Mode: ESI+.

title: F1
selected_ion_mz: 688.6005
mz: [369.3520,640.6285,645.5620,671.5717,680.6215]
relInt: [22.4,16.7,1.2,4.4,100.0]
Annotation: Ion formula C47H78NO2+; adduct and structure open. This scan alone may not settle the call. Much of the strong signal is not assigned to this ion. Observed at 553 s.

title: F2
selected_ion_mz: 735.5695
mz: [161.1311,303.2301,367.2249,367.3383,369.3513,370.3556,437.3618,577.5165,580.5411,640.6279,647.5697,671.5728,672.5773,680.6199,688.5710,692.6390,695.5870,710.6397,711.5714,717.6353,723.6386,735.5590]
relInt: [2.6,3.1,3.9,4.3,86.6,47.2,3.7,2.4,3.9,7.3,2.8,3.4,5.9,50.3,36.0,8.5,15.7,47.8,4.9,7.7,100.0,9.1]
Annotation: Best ion formula, uncertain: C49H76NaO3+. Another ion of the same compound would help confirm this. Observed at 553 s.

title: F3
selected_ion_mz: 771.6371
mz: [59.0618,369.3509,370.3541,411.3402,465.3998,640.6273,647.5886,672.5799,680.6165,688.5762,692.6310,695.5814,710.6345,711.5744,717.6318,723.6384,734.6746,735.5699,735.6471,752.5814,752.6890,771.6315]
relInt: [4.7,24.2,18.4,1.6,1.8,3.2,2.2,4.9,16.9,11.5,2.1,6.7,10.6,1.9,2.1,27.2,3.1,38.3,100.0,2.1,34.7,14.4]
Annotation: Best ion formula, uncertain: C44H88N2O6P+. This scan alone may not settle the call. Much of the strong signal is not assigned to this ion. Observed at 554 s.

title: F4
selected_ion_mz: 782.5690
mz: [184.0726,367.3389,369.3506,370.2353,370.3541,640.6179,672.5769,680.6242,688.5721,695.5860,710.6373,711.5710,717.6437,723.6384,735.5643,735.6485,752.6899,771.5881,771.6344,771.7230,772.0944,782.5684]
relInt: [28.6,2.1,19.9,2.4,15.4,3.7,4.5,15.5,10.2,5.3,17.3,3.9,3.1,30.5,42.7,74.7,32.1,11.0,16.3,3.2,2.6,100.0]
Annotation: Ion formula C44H81NO8P+; adduct and structure open. Much of the strong signal is not assigned to this ion. Observed at 554 s.

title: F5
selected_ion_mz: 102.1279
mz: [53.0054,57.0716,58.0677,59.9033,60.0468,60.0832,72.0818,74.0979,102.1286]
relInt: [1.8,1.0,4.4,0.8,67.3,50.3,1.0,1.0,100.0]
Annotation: Best ion formula, uncertain: C6H16N+. Observed at 555 s.

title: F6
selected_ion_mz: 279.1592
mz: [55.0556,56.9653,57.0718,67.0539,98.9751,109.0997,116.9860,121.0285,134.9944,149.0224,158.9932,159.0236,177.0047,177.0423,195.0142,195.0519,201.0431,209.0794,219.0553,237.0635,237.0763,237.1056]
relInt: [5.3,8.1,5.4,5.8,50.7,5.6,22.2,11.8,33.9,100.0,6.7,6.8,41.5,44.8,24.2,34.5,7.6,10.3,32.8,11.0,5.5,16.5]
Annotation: Ion C16H23O4+, likely [M+H]+ of C16H22O4; structure open. Much of the strong signal is not assigned to this ion. Observed at 555 s.

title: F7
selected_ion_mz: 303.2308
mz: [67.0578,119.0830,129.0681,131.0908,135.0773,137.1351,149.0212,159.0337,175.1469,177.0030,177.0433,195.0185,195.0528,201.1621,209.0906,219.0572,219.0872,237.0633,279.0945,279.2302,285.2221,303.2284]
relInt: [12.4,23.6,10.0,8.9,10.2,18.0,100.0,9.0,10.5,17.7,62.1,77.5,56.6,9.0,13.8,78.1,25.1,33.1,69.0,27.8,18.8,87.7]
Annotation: No formula scored well. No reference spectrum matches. Observed at 555 s.

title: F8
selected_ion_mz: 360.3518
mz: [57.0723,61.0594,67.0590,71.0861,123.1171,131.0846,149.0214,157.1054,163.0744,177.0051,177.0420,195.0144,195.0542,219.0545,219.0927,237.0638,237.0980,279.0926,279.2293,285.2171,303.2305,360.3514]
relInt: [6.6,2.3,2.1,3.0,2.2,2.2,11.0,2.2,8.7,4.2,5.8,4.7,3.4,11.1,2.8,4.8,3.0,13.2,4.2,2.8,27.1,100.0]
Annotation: Low-mass fragments fit 131.0846 C10H11+, 123.1171 C9H15+, 71.0861 C5H11+. No formula scored well. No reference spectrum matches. Observed at 555 s.

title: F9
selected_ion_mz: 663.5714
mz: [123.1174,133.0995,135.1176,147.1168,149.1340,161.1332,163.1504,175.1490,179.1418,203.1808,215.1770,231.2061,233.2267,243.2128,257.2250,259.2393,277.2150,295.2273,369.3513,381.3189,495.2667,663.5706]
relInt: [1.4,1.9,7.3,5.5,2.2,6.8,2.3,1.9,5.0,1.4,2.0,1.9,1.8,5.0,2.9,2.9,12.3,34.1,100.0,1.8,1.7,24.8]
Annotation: Ion C45H75O3+, likely [M+H]+ of C45H74O3; structure open. Estimated probability 0.99. Observed at 565 s.
Annotated peaks: m/z 663.5706 C45H75O3+ (precursor) | m/z 369.3513 C27H45+ | m/z 295.2273 C18H31O3+ | m/z 277.2150 C18H29O2+ | m/z 161.1332 C12H17+ | m/z 147.1168 C11H15+ | m/z 135.1176 C10H15+
Structure candidates for C45H74O3 [M+H]+, most likely first: CCCCCc1oc(CCCCCCC(=O)OC2CCC3(C)C(=CCC4C3CCC3(C)C(C(C)CCCC(C)C)CCC43)C2)c(C)c1C (0.14) | other (0.86)

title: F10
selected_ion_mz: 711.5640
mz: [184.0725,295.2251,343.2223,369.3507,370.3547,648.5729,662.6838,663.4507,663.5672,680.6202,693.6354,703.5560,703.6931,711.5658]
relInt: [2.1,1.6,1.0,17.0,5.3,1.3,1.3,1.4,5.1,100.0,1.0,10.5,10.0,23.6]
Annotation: Best ion formula, uncertain: C47H76NaO3+. This scan alone may not settle the call. Much of the strong signal is not assigned to this ion. Observed at 566 s.

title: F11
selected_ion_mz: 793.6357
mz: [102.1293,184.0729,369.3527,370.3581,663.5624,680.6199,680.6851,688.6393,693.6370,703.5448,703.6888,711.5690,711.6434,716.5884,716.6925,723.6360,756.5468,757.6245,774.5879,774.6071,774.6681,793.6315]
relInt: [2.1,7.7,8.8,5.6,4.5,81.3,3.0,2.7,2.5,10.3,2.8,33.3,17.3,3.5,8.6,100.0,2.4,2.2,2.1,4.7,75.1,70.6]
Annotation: Best ion formula, uncertain: C49H86NaO6+. Another ion of the same compound would help confirm this. Observed at 566 s.

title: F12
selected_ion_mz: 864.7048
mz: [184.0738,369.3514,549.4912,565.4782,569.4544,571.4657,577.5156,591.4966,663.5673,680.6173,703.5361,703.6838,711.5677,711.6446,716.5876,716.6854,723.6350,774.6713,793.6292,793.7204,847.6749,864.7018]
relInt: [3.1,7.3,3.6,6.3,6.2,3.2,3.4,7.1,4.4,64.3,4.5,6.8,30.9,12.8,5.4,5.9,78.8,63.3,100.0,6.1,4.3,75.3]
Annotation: Best ion formula, uncertain: C55H94NO6+. This scan alone may not settle the call. Estimated probability 0.88. Observed at 566 s.
Annotated peaks: m/z 864.7018 C55H94NO6+ (precursor) | m/z 711.6446 C51H83O+ | m/z 680.6173 C42H82NO5+ | m/z 663.5673 C45H75O3+ | m/z 591.4966 C37H67O5+ | m/z 569.4544 C37H61O4+ | m/z 369.3514 C27H45+

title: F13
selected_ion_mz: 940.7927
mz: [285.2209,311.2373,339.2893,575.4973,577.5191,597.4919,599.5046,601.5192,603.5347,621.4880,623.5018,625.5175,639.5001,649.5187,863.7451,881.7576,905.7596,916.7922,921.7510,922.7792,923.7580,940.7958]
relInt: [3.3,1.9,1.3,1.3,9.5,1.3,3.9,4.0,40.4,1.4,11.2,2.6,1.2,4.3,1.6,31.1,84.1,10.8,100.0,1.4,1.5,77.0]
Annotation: Best ion formula, uncertain: C59H106NO7+. This scan alone may not settle the call. Estimated probability 0.80. Observed at 567 s.
Annotated peaks: m/z 940.7958 C59H106NO7+ (precursor) | m/z 905.7596 C59H101O6+ loss of H2O + NH3 | m/z 881.7576 C57H101O6+ loss of C2H5NO | m/z 623.5018 C41H67O4+ | m/z 603.5347 C39H71O4+ | m/z 601.5192 C39H69O4+ | m/z 577.5191 C37H69O4+

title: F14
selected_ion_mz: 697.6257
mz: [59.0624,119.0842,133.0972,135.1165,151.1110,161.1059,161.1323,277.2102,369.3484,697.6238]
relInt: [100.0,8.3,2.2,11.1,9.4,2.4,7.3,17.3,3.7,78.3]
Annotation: Best ion formula, uncertain: C45H81N2O3+. Another ion of the same compound would help confirm this. Much of the strong signal is not assigned to this ion. Observed at 570 s.

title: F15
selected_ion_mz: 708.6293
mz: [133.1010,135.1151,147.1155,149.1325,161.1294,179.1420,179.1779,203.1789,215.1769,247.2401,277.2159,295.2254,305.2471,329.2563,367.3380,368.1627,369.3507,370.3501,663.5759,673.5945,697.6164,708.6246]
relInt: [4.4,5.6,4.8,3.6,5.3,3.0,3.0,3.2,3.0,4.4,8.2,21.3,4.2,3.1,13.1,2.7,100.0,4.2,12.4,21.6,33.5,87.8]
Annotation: Tentatively CCCCCc1oc(CCCCCCCCC(=O)OC2CCC3(C)C(=CCC4C3CCC3(C)C(C(C)CCCC(C)C)CCC43)C2)c(C)c1C or a related isomer (C47H78O3, [M+NH4]+). Likely class: Steroids and steroid derivatives. Estimated probability 0.52. Observed at 571 s.
Annotated peaks: m/z 708.6246 C47H82NO3+ (precursor) | m/z 673.5945 C47H77O2+ loss of H2O + NH3 | m/z 369.3507 C27H45+ | m/z 367.3380 C27H43+ | m/z 305.2471 C20H33O2+ | m/z 295.2254 C18H31O3+ | m/z 277.2159 C18H29O2+ | m/z 133.1010 C10H13+
Structure candidates for C47H78O3 [M+NH4]+, most likely first: CCCCCc1oc(CCCCCCCCC(=O)OC2CCC3(C)C(=CCC4C3CCC3(C)C(C(C)CCCC(C)C)CCC43)C2)c(C)c1C (0.06) | CCCCCCc1cc(C)c(CCCCCCCCC(=O)OC2CCC3(C)C(=CCC4C3CCC3(C)C(C(C)CCCC(C)C)CCC43)C2)o1 (0.06) | CCCc1oc(CCCCCCCCCCC(=O)OC2CCC3(C)C(=CCC4C3CCC3(C)C(C(C)CCCC(C)C)CCC43)C2)c(C)c1C (0.04) | other (0.84)

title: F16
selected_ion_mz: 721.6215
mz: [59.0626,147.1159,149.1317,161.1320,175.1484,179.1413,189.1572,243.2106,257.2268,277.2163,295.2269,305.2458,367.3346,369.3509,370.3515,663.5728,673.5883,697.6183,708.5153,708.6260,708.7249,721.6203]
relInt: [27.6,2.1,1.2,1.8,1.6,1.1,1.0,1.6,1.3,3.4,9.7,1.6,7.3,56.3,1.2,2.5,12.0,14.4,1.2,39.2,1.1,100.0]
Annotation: Best ion formula, uncertain: C47H81N2O3+. Another ion of the same compound would help confirm this. Observed at 571 s.

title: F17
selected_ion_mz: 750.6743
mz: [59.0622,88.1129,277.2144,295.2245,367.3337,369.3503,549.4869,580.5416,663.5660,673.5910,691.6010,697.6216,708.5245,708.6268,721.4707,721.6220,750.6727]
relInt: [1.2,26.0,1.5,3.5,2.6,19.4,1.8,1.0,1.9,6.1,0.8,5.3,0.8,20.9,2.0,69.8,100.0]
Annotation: Mass differences fit C3H6 to 708.6268. Low-mass fragments fit 88.1129 C5H14N+. No formula scored well. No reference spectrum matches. Observed at 571 s.

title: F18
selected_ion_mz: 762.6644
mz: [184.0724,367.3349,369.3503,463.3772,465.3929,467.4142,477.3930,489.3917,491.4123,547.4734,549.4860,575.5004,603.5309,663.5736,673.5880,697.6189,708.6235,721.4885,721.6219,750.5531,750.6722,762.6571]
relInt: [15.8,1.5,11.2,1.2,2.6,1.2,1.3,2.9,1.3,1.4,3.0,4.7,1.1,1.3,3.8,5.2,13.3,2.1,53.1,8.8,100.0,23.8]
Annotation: Best ion formula, uncertain: C47H88NO6+. This scan alone may not settle the call. Observed at 571 s.

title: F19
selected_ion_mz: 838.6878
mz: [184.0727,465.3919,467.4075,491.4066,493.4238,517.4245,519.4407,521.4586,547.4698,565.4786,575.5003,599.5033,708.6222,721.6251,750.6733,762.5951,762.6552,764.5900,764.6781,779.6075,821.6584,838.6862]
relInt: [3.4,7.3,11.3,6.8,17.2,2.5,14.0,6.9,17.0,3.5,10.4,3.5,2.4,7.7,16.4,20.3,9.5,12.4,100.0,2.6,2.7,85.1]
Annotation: Best ion formula, uncertain: C53H92NO6+. This scan alone may not settle the call. Observed at 572 s.

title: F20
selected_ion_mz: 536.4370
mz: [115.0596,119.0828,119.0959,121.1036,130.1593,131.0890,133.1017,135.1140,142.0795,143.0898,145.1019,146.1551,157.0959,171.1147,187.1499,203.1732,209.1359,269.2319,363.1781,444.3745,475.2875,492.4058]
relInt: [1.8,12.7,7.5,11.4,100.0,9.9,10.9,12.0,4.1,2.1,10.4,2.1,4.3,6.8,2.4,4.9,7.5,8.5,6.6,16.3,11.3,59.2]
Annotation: Low-mass fragments fit 145.1019 C11H13+, 133.1017 C10H13+, 130.1593 C8H20N+. No formula scored well. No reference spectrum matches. Observed at 573 s.

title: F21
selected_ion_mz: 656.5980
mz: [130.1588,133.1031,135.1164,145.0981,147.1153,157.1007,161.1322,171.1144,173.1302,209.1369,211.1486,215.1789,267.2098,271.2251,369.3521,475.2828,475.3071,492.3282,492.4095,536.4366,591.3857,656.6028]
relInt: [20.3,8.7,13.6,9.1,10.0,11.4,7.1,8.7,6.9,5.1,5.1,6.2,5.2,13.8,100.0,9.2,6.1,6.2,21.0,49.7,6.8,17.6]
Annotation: Best ion formula, uncertain: C43H78NO3+. Estimated probability 0.77. Observed at 573 s.
Annotated peaks: m/z 656.6028 C43H78NO3+ (precursor) | m/z 369.3521 C27H45+ | m/z 267.2098 C20H27+ | m/z 215.1789 C16H23+ | m/z 211.1486 C16H19+ | m/z 161.1322 C12H17+ | m/z 157.1007 C12H13+ | m/z 135.1164 C10H15+

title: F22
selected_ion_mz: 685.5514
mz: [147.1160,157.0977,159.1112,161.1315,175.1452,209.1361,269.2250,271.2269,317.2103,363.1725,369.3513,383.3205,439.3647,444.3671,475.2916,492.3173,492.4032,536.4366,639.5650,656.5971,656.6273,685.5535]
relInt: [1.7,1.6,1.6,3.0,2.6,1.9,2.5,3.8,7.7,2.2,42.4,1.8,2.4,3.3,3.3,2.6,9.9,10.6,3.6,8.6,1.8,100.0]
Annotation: Tentatively CCCc1oc(CCCCCCCCC(=O)OC2CCC3(C)C(=CCC4C3CCC3(C)C(C(C)CCCC(C)C)CCC43)C2)c(C)c1C or a related isomer (C45H74O3, [M+Na]+). Another ion of the same compound would help confirm this. Estimated probability 0.51. Observed at 574 s.
Annotated peaks: m/z 685.5535 C45H74NaO3+ (precursor) | m/z 369.3513 C27H45+ | m/z 271.2269 C16H31O3+ | m/z 161.1315 C12H17+ | m/z 147.1160 C11H15+

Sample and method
Source: Homo sapiens
This injection: material: plasma
Data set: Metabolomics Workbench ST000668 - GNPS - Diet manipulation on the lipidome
